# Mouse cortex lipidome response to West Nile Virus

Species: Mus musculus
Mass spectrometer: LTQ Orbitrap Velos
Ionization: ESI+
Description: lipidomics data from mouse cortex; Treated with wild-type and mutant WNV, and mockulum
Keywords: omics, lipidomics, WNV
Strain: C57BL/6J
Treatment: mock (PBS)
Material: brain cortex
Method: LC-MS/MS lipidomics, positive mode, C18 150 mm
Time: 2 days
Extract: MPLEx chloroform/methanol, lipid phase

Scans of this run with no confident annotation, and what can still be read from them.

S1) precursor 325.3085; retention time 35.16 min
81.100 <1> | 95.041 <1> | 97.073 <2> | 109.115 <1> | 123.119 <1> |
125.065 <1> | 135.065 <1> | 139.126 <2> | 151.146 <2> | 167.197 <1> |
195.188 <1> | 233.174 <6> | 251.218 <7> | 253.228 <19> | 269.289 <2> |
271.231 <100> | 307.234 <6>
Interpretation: Composition C21H41O2+; not identified further. A better scan would help confirm this.

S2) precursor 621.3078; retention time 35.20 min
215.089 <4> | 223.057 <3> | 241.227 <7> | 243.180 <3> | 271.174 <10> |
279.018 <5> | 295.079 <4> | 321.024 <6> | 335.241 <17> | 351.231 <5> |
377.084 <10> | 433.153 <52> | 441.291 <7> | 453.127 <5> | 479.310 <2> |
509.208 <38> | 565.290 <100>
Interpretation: Composition C33H51O7P2+; not identified further. A better scan would help confirm this.

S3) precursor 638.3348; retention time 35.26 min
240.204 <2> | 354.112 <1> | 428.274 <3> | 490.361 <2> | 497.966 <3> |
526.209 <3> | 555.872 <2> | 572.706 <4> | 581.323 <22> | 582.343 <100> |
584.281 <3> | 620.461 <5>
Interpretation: Tentative composition C33H54NO7P2+. Another ion of the same compound would help confirm this.

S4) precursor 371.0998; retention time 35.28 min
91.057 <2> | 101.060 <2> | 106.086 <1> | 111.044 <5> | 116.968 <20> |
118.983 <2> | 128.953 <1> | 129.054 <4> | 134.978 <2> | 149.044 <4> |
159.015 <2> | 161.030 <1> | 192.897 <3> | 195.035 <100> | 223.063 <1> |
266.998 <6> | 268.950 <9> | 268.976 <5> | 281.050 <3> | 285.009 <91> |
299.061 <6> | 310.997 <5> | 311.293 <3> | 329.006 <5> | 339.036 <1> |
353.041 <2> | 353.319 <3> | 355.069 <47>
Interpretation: Reads as siloxane background ion.

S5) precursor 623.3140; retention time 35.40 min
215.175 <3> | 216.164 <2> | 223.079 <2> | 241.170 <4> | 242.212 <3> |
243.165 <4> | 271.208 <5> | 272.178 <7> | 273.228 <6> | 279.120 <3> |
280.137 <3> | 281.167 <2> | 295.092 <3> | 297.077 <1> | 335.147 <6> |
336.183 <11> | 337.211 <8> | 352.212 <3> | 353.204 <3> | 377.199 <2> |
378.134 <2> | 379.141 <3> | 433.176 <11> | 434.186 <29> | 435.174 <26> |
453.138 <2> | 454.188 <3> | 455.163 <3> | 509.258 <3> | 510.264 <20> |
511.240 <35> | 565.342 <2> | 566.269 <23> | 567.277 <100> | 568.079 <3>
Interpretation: Tentative composition C33H51O7P2+. The selected precursor is its M+2 isotope peak.

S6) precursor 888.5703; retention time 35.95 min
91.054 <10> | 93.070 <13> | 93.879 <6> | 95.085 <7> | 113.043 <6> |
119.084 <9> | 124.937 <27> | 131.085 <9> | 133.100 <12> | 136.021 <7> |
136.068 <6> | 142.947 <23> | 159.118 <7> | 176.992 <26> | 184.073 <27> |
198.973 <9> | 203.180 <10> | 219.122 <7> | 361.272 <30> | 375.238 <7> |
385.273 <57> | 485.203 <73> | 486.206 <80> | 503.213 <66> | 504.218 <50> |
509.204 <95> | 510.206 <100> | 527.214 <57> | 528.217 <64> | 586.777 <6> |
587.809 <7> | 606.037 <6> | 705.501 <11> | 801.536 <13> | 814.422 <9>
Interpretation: Low-mass fragments fit 133.100 C10H13+, 131.085 C10H11+, 95.085 C7H11+, 93.070 C7H9+, 91.054 C7H7+. No formula scored well. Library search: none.

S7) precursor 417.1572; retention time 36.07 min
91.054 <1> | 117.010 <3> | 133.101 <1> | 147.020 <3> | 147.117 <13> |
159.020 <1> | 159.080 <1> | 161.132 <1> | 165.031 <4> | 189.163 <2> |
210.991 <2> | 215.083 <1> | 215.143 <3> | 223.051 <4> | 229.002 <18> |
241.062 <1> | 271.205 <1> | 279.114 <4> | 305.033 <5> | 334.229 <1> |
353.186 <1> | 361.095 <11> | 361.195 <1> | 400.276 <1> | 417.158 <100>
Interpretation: Ion C19H31O6P2+, likely [M+H]+ of C19H30O6P2; structure open.
Chance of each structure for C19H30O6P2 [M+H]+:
- 50% CC(C)(C)c1ccc(OP2OCC3(COP(O)OC3)CO2)c(C(C)(C)C)c1
- 50% not listed
Peak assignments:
- 91.054: C7H7+
- 133.101: C10H13+
- 147.020: C5H8O3P+
- 147.117: C11H15+
- 159.020: C6H8O3P+
- 159.080: C11H11O+
- 161.132: C12H17+
- 189.163: C14H21+
- 210.991: C5H9O5P2+
- 215.083: C10H16O3P+
- 215.143: C15H19O+
- 223.051: C11H12O3P+
- 229.002: C5H11O6P2+
- 279.114: C15H20O3P+
- 305.033: C11H15O6P2+
- 361.095: C15H23O6P2+ (loss of C4H8)
- 417.158: C19H31O6P2+ (precursor)

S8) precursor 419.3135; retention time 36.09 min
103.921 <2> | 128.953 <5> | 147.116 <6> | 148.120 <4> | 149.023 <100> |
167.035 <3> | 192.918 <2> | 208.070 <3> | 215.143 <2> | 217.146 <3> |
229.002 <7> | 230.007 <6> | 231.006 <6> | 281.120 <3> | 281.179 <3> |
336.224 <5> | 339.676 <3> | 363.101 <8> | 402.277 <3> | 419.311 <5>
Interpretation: Tentatively Diisononyl phthalate, CC(C)CCCCCCOC(=O)c1ccccc1C(=O)OCCCCCCC(C)C or a related isomer (C26H42O4, [M+H]+). Class: Benzene and substituted derivatives.
Chance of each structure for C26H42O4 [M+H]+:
- 38% Diisononyl phthalate, CC(C)CCCCCCOC(=O)c1ccccc1C(=O)OCCCCCCC(C)C
- 6% Octyl decyl phthalate, CCCCCCCCCCOC(=O)c1ccccc1C(=O)OCCCCCCCC
- 3% 2-(2,15-dimethylhexadecan-8-yloxycarbonyl)benzoic acid, CC(C)CCCCCCC(CCCCCC(C)C)OC(=O)c1ccccc1C(=O)O
- 3% 2-(16-methylheptadecoxycarbonyl)benzoic acid, CC(C)CCCCCCCCCCCCCCCOC(=O)c1ccccc1C(=O)O
- 50% not listed
Peak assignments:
- 147.116: C11H15+
- 149.023: C8H5O3+
- 419.311: C26H43O4+ (precursor)

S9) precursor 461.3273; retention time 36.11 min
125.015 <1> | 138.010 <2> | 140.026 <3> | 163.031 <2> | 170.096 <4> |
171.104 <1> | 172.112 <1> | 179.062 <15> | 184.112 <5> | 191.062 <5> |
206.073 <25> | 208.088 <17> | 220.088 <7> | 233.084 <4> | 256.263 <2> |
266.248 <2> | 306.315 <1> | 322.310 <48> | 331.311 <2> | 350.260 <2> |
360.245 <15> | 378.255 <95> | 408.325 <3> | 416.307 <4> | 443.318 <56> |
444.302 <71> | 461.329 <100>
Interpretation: Precursor loses NH3 to 444.302, H2O to 443.318. Ranked ion formulas (unconfirmed): C28H46ClN2O+, score 0.58. If right, neutral C28H45ClN2O, [M+H]+. Under C28H46ClN2O+: assigned ions: 444.302 C28H43ClNO+, 443.318 C28H44ClN2+, 416.307 C27H43ClN+, 378.255 C23H37ClNO+, 360.245 C23H35ClN+, 322.310 C21H40NO+, 233.084 C13H14ClN2+, 220.088 C13H15ClN+, 208.088 C12H15ClN+, 206.073 C12H13ClN+, 191.062 C12H12Cl+, 184.112 C13H14N+, 179.062 C11H12Cl+, 170.096 C12H12N+. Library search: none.

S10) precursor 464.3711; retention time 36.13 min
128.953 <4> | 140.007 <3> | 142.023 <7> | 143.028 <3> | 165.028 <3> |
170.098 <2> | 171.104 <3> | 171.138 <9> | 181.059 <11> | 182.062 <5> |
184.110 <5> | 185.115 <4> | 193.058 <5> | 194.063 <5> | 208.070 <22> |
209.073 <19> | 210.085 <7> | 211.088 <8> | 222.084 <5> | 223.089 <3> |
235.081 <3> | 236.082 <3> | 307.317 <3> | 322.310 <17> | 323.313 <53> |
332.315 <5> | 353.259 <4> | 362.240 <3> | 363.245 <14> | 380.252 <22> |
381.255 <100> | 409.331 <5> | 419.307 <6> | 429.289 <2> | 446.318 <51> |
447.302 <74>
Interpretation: Composition C28H50NO4+; not identified further. A better scan would help confirm this. Some main peaks are unassigned, so the spectrum may be mixed.

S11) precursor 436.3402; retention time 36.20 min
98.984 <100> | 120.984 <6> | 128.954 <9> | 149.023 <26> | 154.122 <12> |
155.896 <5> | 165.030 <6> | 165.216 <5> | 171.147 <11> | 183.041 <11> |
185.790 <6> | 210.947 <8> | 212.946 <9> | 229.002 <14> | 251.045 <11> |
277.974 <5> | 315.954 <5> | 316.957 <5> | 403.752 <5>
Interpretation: Tentative composition C26H46NO4+. A better scan would help confirm this. Some main peaks are unassigned, so the spectrum may be mixed.

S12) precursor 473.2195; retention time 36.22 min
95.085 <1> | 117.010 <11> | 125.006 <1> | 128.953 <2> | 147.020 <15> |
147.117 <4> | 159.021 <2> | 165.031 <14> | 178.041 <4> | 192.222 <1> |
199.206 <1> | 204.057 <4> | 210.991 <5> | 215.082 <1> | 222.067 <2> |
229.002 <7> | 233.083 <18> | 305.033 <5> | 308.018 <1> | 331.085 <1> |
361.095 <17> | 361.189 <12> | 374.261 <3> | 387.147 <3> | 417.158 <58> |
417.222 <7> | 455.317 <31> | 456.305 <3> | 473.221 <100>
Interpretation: Precursor loses C4H8 to 417.158. Low-mass fragments fit 147.117 C11H15+. No formula scored well. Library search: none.

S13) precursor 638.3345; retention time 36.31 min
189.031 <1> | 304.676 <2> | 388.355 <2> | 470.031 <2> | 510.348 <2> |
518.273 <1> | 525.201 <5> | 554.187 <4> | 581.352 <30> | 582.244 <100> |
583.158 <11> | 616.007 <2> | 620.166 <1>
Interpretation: Tentative composition C33H54NO7P2+. Another ion of the same compound would help confirm this. Some main peaks are unassigned, so the spectrum may be mixed.

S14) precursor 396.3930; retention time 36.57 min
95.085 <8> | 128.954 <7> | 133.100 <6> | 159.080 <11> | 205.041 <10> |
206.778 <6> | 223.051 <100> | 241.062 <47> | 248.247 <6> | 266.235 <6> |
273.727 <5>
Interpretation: Low-mass fragments fit 133.100 C10H13+, 95.085 C7H11+. No formula scored well. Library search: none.

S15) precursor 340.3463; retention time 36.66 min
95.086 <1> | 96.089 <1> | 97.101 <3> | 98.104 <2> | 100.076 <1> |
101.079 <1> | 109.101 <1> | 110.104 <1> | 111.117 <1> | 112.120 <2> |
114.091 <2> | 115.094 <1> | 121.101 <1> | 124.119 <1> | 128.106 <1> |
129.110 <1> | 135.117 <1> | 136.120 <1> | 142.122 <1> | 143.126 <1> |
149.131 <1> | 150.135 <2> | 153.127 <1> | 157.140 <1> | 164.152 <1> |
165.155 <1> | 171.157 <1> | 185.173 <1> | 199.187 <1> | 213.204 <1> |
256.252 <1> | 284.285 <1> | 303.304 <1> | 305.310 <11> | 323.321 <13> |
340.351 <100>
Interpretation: Precursor loses NH3 to 323.321, H2O + NH3 to 305.310. Low-mass fragments fit 135.117 C10H15+, 114.091 C6H12NO+, 111.117 C8H15+, 109.101 C8H13+, 100.076 C5H10NO+, 97.101 C7H13+, 95.086 C7H11+. No formula scored well. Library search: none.

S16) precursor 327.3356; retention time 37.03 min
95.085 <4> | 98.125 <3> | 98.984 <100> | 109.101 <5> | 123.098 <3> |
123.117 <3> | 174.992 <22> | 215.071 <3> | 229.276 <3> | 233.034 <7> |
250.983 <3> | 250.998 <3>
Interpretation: Tentative composition C20H43N2O+. The call may need more than this one scan.
